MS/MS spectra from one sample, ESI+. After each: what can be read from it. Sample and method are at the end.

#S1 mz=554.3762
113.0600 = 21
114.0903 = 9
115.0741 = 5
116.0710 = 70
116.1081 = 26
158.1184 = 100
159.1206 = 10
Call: Low-mass fragments fit 158.1184 C8H16NO2+, 116.0710 C5H10NO2+. No formula scored well. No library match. Retention time: 181 s.

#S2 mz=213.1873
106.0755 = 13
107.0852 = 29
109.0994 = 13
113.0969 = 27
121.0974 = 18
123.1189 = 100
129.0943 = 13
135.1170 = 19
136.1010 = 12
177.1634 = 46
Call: Ion formula probably C13H25O2+. This scan alone may not settle the call. Some main peaks are unassigned, so the spectrum may be mixed. Retention time: 202 s.

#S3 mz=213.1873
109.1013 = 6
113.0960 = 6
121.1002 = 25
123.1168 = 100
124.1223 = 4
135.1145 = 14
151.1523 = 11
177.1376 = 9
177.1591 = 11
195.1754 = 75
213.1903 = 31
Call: Likely formula C13H24O2 ([M+H]+, ion C13H25O2+). This scan alone may not settle the call. (p = 0.72). Retention time: 204 s.
Candidates for C13H24O2 [M+H]+, with the chance of each: delta-Tridecalactone, CCCCCCCCC1CCCC(=O)O1: 21% | 10-Methyldodecan-4-olide, CCC(C)CCCCCC1CCC(=O)O1: 5% | 5-(5-methyloctyl)oxolan-2-one, CCCC(C)CCCCC1CCC(=O)O1: 3% | other: 71%
Assigned peaks: m/z 195.1754 C13H23O+ (H2O lost) | m/z 123.1168 C9H15+ (C4H10O2 lost) | m/z 113.0960 C7H13O+ | m/z 109.1013 C8H13+

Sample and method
Organism or sample type: Salinispora mooreana
Acquired on: 6520 Quadrupole Time-of-Flight LC/MS
This injection: setting: isolation site: Palau; time: day 12; medium: A1 medium; strain: CNS_237; extract: ethyl acetate
Title: Salinispora chemotyping project
MassIVE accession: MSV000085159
